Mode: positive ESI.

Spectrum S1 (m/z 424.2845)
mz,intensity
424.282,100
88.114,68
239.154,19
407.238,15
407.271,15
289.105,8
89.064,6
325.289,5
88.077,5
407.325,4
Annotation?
By mass alone: 88.114 C5H14N+, 88.077 C4H10NO+. No formula scored well. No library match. Retention time: 0.9 min.

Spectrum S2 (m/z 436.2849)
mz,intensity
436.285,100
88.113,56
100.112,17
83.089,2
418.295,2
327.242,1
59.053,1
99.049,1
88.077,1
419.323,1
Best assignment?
By mass alone: 100.112 C6H14N+, 88.113 C5H14N+. No formula scored well. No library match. Retention time: 0.9 min.

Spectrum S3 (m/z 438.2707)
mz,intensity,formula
421.247,100,C21H33N4O5+ loss of NH3
438.272,65,C21H36N5O5+ (precursor)
291.195,33,
319.178,26,C16H23N4O3+
337.186,25,C16H25N4O4+
375.251,23,
393.257,6,
235.124,4,C16H15N2+
236.124,4,
393.272,3,
What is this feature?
Ion C21H36N5O5+, likely [M+NH4]+ of C21H32N4O5; structure open. Retention time: 0.9 min.
Structure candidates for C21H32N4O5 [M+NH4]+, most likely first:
- CC(C)(C)C(=O)Nc1cc(NC(=O)C(C)(C)C)c([N+](=O)[O-])cc1NC(=O)C(C)(C)C (in silico) 0.20
- other 0.80

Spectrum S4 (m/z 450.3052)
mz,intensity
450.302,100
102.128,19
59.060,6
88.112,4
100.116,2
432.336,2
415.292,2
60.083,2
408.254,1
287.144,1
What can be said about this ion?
By mass alone: 102.128 C6H16N+, 88.112 C5H14N+, 59.060 C2H7N2+. No formula scored well. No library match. Retention time: 0.9 min.

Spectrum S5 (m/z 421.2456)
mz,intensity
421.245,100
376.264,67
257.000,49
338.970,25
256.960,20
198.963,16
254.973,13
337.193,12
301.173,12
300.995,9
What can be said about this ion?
Ion formula probably C21H33N4O5+. This ion alone may not settle the call. Retention time: 0.9 min.

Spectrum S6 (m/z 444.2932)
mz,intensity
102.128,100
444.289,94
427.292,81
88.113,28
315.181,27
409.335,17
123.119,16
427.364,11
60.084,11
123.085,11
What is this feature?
By mass alone: 102.128 C6H16N+, 88.113 C5H14N+. No formula scored well. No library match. Retention time: 0.9 min.

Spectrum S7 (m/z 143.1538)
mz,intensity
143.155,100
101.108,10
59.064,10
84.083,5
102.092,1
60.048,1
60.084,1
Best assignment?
Ion C8H19N2+, likely [M+H]+ of C8H18N2; structure open. Retention time: 0.9 min.

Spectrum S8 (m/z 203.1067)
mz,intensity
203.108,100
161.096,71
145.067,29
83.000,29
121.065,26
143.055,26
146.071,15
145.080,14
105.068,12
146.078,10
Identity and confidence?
Ion C13H15O2+, likely [M+H]+ of C13H14O2; structure open. Retention time: 0.9 min.

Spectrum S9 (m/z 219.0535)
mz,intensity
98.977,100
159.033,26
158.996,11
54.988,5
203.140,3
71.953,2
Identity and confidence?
Likely metal adduct ion. Retention time: 0.9 min.

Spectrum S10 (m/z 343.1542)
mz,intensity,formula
163.077,100,C10H11O2+
105.035,27,C7H5O+
77.042,3,
326.234,2,
325.275,2,
308.269,2,
109.096,2,
282.987,1,
83.094,1,
Annotation?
[M+H]+ of C20H22O5; best candidate, uncertain: Di(propylene glycol) dibenzoate, CC(COCC(C)OC(=O)c1ccccc1)OC(=O)c1ccccc1. Likely class: Benzene and substituted derivatives. Retention time: 0.9 min.
Structure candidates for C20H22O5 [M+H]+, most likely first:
- Di(propylene glycol) dibenzoate, CC(COCC(C)OC(=O)c1ccccc1)OC(=O)c1ccccc1 0.69
- 2-(2-benzoyloxypropoxy)propyl benzoate, CC(COC(=O)c1ccccc1)OCC(C)OC(=O)c1ccccc1 0.09
- 3-(3-benzoyloxypropoxy)propyl benzoate, O=C(OCCCOCCCOC(=O)c1ccccc1)c1ccccc1 0.08
- 2-(1-benzoyloxypropan-2-yloxy)propyl benzoate, CC(COC(=O)c1ccccc1)OC(C)COC(=O)c1ccccc1 0.08
- other 0.06

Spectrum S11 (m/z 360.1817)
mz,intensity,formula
163.076,100,C10H11O2+
105.034,23,C7H5O+
343.156,21,C20H23O5+ loss of NH3
360.180,11,C20H26NO5+ (precursor)
77.040,2,
214.953,2,
325.284,1,
343.111,1,
343.280,1,
What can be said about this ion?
Tentatively Di(propylene glycol) dibenzoate, CC(COCC(C)OC(=O)c1ccccc1)OC(=O)c1ccccc1 or a related isomer (C20H22O5, [M+NH4]+). Retention time: 0.9 min.
Structure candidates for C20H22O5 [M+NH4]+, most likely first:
- Di(propylene glycol) dibenzoate, CC(COCC(C)OC(=O)c1ccccc1)OC(=O)c1ccccc1 0.40
- 3-(3-benzoyloxypropoxy)propyl benzoate, O=C(OCCCOCCCOC(=O)c1ccccc1)c1ccccc1 0.08
- 2-(2-benzoyloxypropoxy)propyl benzoate, CC(COC(=O)c1ccccc1)OCC(C)OC(=O)c1ccccc1 0.04
- 2-(1-benzoyloxypropan-2-yloxy)propyl benzoate, CC(COC(=O)c1ccccc1)OC(C)COC(=O)c1ccccc1 0.03
- other 0.45

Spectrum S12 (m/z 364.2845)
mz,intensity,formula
88.114,100,C5H14N+
364.287,80,C22H38NO3+ (precursor)
347.166,28,
119.087,8,C9H11+
319.171,7,
258.145,6,
329.154,6,
143.088,5,
273.159,5,
329.143,5,
Best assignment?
Ion formula probably C22H38NO3+. A better scan would help confirm this. Retention time: 0.9 min.

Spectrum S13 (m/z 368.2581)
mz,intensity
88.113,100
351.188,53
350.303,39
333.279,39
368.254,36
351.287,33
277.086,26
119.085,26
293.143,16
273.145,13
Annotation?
Ion formula probably C24H34NO2+. Retention time: 0.9 min.

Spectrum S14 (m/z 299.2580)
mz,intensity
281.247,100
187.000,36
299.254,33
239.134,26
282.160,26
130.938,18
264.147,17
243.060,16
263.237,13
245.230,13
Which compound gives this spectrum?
Ion formula C18H35O3+; adduct and structure open. A better scan would help confirm this. Retention time: 1.0 min.

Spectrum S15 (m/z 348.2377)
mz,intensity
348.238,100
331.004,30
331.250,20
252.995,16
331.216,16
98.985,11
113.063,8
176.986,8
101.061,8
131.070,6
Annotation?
By mass alone: 101.061 C5H9O2+. No formula scored well. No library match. Retention time: 1.0 min.

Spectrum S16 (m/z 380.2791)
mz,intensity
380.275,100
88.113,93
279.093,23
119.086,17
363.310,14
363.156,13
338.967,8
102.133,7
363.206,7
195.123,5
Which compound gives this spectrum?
By mass alone: 119.086 C9H11+, 88.113 C5H14N+. No formula scored well. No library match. Retention time: 1.0 min.

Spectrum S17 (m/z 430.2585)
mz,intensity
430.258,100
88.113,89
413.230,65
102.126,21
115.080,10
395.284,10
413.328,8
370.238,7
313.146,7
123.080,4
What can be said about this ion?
Formula candidates: C25H36NO5+ 0.68. Assuming C25H36NO5+: fragment formulas: 413.230 C25H33O5+, 370.238 C23H32NO3+, 313.146 C19H21O4+, 123.080 C8H11O+. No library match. Retention time: 1.0 min.

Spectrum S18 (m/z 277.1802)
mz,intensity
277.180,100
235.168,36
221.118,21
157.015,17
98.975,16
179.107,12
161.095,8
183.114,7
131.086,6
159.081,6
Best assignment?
Ion formula C17H25O3+; adduct and structure open. A better scan would help confirm this. Retention time: 1.0 min.

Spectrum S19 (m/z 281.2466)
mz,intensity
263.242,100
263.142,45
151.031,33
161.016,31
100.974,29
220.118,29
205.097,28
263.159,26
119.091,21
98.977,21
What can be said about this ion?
Ion formula probably C18H33O2+. A better scan would help confirm this. Retention time: 1.0 min.

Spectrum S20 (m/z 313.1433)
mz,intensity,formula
149.023,100,C8H5O3+
91.055,57,C7H7+
313.144,40,C19H21O4+ (precursor)
205.081,17,
205.094,6,
239.067,6,
253.147,6,
65.041,5,
310.969,4,
57.078,1,
Identity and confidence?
Likely Benzyl butyl phthalate, CCCCOC(=O)c1ccccc1C(=O)OCc1ccccc1 or a close isomer (C19H20O4, [M+H]+). Retention time: 1.0 min.
Structure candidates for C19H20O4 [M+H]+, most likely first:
- Benzyl butyl phthalate, CCCCOC(=O)c1ccccc1C(=O)OCc1ccccc1 0.45
- other 0.55

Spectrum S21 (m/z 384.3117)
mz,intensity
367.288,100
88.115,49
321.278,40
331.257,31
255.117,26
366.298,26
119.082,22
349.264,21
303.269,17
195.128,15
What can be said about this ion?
Ion formula probably C22H42NO4+. Retention time: 1.0 min.

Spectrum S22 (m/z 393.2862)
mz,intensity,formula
376.261,100,C21H34N3O3+ loss of NH3
275.087,12,
119.086,6,C9H11+
302.195,6,
275.171,3,
257.075,2,
352.185,2,
209.128,2,
59.065,2,
149.024,1,
What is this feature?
[M+NH4]+ of C21H33N3O3; best candidate, uncertain: CC(C)(C)C(=O)Nc1cc(NC(=O)C(C)(C)C)cc(NC(=O)C(C)(C)C)c1. Retention time: 1.0 min.
Structure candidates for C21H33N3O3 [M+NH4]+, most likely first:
- CC(C)(C)C(=O)Nc1cc(NC(=O)C(C)(C)C)cc(NC(=O)C(C)(C)C)c1 0.56
- other 0.44

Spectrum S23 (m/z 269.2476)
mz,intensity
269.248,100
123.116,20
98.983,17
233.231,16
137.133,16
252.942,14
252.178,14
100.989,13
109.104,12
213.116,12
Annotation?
Ion formula C17H33O2+; adduct and structure open. Retention time: 1.0 min.

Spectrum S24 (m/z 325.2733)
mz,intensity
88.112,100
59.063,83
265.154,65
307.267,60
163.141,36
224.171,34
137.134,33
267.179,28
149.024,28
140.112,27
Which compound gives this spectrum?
By mass alone: 137.134 C10H17+, 88.112 C5H14N+. No formula scored well. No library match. Retention time: 1.1 min.

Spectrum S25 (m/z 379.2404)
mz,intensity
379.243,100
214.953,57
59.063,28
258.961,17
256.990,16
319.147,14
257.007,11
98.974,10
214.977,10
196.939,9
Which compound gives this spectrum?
Ion formula probably C24H31N2O2+. This ion alone may not settle the call. Retention time: 1.1 min.

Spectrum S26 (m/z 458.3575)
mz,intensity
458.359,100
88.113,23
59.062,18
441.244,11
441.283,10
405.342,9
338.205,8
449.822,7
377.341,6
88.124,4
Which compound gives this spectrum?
By mass alone: 88.113 C5H14N+. No formula scored well. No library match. Retention time: 1.1 min.

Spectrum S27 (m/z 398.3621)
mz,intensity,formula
88.113,100,C5H14N+
100.113,68,C6H14N+
132.139,59,C7H18NO+
85.028,48,C4H5O2+
398.366,46,C24H48NO3+ (precursor)
381.301,36,
363.285,32,
339.257,19,
83.085,19,C6H11+
338.240,19,
What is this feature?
Ion formula probably C24H48NO3+. Retention time: 1.1 min.

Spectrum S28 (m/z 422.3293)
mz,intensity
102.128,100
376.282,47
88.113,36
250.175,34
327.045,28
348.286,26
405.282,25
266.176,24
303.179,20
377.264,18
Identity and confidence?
By mass alone: 102.128 C6H16N+, 88.113 C5H14N+. No formula scored well. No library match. Retention time: 1.1 min.

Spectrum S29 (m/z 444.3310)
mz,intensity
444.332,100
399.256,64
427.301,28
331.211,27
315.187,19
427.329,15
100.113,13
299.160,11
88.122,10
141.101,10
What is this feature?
Ion formula probably C24H46NO6+. A better scan would help confirm this. Retention time: 1.1 min.

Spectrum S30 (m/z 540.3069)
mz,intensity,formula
540.306,100,C26H48NNaO7P+ (precursor)
481.234,47,C23H39NaO7P+ loss of C3H9N
421.213,19,
523.325,14,
385.276,9,
523.352,5,
479.212,3,
146.981,3,
104.108,2,C5H14NO+
88.110,2,
Annotation?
Tentatively the lipid LPC 18:3 (C26H48NO7P, [M+Na]+). Retention time: 1.1 min.

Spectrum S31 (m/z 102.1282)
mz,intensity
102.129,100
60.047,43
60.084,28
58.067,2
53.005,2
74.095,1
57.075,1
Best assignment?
Ion formula probably C6H16N+. Retention time: 1.1 min.

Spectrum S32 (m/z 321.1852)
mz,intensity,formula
321.186,100,C22H25O2+ (precursor)
119.087,35,C9H11+
105.071,26,C8H9+
203.106,14,C13H15O2+
173.103,14,
157.099,11,
143.085,8,C11H11+
91.054,7,C7H7+
141.069,6,
238.162,6,
Identity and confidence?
Ion formula probably C22H25O2+. Retention time: 1.1 min.

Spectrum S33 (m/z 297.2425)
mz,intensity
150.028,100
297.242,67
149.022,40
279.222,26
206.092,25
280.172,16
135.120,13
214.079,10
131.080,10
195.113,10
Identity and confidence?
Ion formula probably C18H33O3+. A better scan would help confirm this. Retention time: 1.2 min.

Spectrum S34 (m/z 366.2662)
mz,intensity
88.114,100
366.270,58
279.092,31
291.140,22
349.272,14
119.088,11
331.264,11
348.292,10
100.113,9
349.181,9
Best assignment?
By mass alone: 100.113 C6H14N+, 88.114 C5H14N+. No formula scored well. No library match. Retention time: 1.2 min.

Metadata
Species: Mus musculus
Study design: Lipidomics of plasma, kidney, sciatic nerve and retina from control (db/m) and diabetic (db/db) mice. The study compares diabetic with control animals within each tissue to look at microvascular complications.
Run details: material: plasma; health: control; genotype: db/m; enos background: +/+
Dataset: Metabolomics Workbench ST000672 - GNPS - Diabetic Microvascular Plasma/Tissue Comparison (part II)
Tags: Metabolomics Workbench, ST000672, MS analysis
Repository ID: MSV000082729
